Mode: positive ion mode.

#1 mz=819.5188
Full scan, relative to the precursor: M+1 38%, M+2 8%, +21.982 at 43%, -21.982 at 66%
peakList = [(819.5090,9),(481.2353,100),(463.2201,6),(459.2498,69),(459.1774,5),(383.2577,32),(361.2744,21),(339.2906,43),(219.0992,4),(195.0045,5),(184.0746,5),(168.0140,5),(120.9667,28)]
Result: C44H77NaO10P+; most likely C44H77O10P as [M+Na]+. No structure assigned. Observed at 7.5 min. Collision energy 25.
Peak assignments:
- 195.0045 C3H9NaO6P+
- 339.2906 C19H40NaO3+
- 361.2744 C21H38NaO3+
- 481.2353 C23H39NaO7P+

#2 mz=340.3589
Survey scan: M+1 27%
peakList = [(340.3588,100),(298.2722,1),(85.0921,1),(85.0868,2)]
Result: Best ion formula, uncertain: C22H46NO+. This ion alone may not settle the call. Observed at 7.6 min. Collision energy 25.

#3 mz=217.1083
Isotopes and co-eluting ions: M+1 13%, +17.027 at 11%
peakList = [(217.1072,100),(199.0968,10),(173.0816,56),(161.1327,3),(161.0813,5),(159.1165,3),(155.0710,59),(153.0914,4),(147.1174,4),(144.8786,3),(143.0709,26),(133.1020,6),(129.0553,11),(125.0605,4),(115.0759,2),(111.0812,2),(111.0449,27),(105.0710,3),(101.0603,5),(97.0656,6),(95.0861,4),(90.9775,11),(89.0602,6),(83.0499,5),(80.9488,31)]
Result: Low-mass fragments fit 129.0553 C6H9O3+, 125.0605 C7H9O2+, 111.0449 C6H7O2+, 101.0603 C5H9O2+, 97.0656 C6H9O+, 95.0861 C7H11+, 89.0602 C4H9O2+, 83.0499 C5H7O+. Observed at 7.6 min. Collision energy 25.

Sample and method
Organism or sample type: Mus musculus
Instrument: Thermo Q Exactive Plus Orbitrap
Study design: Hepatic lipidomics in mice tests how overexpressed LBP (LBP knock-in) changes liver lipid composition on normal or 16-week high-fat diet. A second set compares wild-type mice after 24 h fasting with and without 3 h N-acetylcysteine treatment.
Run details: method: positive mode, reversed phase C18; genotype: wild type; treatment: high-fat diet; material: liver; time: 16 weeks
Dataset: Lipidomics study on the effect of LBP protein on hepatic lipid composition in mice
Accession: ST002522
